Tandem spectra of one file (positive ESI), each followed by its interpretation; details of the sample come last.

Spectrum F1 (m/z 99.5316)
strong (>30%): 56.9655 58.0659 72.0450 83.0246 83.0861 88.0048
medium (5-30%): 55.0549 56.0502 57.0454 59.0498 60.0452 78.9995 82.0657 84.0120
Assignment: No formula scored well. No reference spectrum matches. RT 6.1 min.

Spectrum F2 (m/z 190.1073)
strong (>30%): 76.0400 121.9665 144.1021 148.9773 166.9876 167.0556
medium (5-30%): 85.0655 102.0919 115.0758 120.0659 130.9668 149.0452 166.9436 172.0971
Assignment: Composition C8H16NO4+; not identified further. Much of the strong signal is not assigned to this ion. RT 6.1 min.

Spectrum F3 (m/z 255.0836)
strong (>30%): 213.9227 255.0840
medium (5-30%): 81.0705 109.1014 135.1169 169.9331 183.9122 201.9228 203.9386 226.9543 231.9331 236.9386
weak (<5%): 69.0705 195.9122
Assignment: Composition C10H16NaO6+; not identified further. This ion alone may not settle the call. Much of the strong signal is not assigned to this ion. RT 6.2 min.

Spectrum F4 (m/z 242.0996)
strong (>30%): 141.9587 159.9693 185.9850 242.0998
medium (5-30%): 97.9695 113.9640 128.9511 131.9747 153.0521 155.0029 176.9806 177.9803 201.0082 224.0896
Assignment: Composition C9H17NNaO5+; not identified further. This ion alone may not settle the call. Much of the strong signal is not assigned to this ion. RT 6.3 min.

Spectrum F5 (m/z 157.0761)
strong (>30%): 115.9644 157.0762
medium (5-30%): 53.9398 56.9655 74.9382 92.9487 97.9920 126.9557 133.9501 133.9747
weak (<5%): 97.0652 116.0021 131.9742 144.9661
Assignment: Tentative composition C10H9N2+. The call may need more than this one scan. Much of the strong signal is not assigned to this ion. RT 6.3 min.

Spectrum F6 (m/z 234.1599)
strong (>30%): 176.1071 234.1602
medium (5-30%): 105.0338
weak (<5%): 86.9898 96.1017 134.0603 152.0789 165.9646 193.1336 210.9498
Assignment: Tentative formulas, best first: C13H20N3O+ 0.81. Top candidate: [M+H]+ of C13H19N3O. Assuming C13H20N3O+: main product ions: 176.1071 C11H14NO+, 105.0338 C7H5O+. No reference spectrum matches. RT 6.3 min.

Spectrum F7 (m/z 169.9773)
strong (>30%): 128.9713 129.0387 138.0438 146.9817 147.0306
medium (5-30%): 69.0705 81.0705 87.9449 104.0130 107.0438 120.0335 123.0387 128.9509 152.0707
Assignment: Likely inorganic or metal-containing ion. This scan alone may not settle the call. RT 6.3 min.

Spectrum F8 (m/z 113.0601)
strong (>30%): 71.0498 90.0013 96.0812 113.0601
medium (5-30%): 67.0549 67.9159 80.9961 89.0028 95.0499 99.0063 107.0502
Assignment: Mass differences fit C2H2O to 71.0498, CH2O2 to 67.0549. Small ions: 95.0499 C6H7O+, 71.0498 C4H7O+, 67.0549 C5H7+. No formula scored well. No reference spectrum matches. RT 6.3 min.

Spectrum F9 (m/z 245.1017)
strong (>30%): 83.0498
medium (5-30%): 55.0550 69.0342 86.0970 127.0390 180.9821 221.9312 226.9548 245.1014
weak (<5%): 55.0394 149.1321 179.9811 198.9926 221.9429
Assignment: Mass differences fit C6H10O5 to 83.0498. Small ions: 127.0390 C6H7O3+, 86.0970 C5H12N+, 83.0498 C5H7O+, 69.0342 C4H5O+, 55.0550 C4H7+. No formula scored well. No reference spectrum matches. RT 6.3 min.

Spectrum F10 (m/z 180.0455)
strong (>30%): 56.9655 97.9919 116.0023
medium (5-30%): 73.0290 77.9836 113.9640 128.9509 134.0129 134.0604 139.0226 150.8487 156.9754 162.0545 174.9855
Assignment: Reads as calcium adduct ion (CaC6H10N3O+). RT 6.3 min.

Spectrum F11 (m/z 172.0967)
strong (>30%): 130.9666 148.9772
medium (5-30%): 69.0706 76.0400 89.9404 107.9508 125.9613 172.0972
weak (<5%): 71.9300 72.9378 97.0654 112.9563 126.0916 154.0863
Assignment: Composition C8H14NO3+; not identified further. This ion alone may not settle the call. Much of the strong signal is not assigned to this ion. RT 6.3 min.

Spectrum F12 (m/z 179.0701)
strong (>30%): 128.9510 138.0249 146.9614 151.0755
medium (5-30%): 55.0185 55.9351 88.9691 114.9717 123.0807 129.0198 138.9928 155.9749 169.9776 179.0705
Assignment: Tentative composition C10H11O3+. Much of the strong signal is not assigned to this ion. RT 6.4 min.

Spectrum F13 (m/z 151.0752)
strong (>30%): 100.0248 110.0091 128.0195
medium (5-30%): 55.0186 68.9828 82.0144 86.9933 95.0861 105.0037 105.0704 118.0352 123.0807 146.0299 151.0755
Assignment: Tentative composition C9H11O2+. Much of the strong signal is not assigned to this ion. RT 6.4 min.

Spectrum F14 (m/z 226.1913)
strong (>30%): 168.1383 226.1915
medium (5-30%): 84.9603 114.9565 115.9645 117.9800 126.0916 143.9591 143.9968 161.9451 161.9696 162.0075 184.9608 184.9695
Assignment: Small ions: 126.0916 C7H12NO+. Tentative formulas, best first: C12H24N3O+ 0.16. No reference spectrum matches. RT 6.4 min.

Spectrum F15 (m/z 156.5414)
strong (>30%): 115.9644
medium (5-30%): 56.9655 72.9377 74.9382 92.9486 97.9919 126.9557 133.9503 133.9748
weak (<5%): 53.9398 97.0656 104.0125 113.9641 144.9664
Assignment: Likely inorganic or metal-containing ion. RT 6.4 min.

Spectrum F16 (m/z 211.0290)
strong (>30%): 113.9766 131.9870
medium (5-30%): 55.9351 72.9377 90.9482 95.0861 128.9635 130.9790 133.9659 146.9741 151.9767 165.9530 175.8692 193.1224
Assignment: Likely inorganic or metal-containing ion. RT 6.4 min.

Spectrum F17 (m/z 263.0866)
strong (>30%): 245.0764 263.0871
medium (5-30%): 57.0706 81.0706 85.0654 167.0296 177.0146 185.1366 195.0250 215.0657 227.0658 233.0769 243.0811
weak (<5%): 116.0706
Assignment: Mass differences fit H2O to 245.0764, CH2O to 233.0769, 2 H2O to 227.0658, C5H8 to 195.0250. Small ions: 85.0654 C5H9O+, 81.0706 C6H9+, 57.0706 C4H9+. Tentative formulas, best first: C11H20O3PS+ 0.31. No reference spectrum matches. RT 6.5 min.

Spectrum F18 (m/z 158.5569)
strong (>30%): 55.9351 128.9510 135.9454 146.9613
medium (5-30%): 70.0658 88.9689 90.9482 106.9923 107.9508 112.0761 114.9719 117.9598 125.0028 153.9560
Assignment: Likely inorganic or metal-containing ion. RT 6.5 min.

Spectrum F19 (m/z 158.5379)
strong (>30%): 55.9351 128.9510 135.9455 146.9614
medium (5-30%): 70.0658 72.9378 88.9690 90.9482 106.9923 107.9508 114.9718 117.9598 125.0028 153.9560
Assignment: No formula scored well. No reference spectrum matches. RT 6.5 min.

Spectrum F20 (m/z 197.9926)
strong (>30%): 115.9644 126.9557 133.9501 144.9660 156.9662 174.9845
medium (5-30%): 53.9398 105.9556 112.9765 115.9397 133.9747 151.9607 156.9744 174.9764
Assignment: Likely inorganic or metal-containing ion. RT 6.5 min.

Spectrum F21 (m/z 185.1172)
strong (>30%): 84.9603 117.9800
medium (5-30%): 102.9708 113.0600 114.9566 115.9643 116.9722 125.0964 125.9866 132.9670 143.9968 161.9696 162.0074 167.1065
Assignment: Tentative composition C10H17O3+. The call may need more than this one scan. Much of the strong signal is not assigned to this ion. RT 6.5 min.

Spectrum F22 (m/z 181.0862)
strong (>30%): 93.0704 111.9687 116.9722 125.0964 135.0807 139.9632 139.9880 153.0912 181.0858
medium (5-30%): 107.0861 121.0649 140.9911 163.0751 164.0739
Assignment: Tentative composition C10H13O3+. RT 6.5 min.

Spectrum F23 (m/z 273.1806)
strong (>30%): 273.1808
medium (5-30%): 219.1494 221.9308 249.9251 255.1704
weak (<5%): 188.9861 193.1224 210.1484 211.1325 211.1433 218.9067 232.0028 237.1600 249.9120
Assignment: Tentative composition C13H25N2O4+. RT 6.5 min.

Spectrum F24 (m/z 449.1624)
strong (>30%): 287.1104 [C11H20NaO7+] 449.1631 [precursor]
medium (5-30%): 185.0414 199.0716
weak (<5%): 60.9802 110.1331 380.7743
Assignment: Tentative composition C17H30NaO12+. RT 6.6 min.

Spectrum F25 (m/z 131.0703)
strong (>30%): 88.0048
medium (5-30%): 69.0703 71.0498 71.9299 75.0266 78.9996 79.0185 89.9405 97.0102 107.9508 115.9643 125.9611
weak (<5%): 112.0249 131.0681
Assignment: Tentative composition C6H11O3+. Much of the strong signal is not assigned to this ion. RT 6.7 min.

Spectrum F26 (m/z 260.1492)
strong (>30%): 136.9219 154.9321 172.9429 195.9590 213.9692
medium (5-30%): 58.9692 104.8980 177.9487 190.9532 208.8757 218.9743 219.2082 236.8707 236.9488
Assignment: Tentative composition C12H22NO5+. Much of the strong signal is not assigned to this ion. RT 6.7 min.

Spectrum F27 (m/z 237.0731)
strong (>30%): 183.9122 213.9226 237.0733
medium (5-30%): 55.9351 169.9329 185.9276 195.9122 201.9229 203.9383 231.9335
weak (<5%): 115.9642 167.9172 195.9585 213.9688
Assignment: Composition C10H14NaO5+; not identified further. This ion alone may not settle the call. Much of the strong signal is not assigned to this ion. RT 6.8 min.

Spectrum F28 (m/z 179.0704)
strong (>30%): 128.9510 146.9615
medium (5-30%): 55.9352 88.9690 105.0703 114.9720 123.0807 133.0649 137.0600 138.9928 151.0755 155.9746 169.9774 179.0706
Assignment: Tentative composition C10H11O3+. Much of the strong signal is not assigned to this ion. RT 6.8 min.

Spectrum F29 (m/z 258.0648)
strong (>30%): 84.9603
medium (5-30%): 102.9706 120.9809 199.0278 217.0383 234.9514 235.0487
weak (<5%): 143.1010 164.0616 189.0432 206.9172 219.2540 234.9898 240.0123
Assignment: Reads as calcium adduct ion (CaC9H16NO5+). RT 6.8 min.

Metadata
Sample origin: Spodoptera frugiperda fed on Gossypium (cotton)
Acquired on: Q Exactive
Preparation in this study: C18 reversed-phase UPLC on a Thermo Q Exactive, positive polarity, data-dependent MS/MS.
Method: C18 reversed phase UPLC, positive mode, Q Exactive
Material: larval faeces
Title: Massive Cotton pos gutcontent faeces
Repository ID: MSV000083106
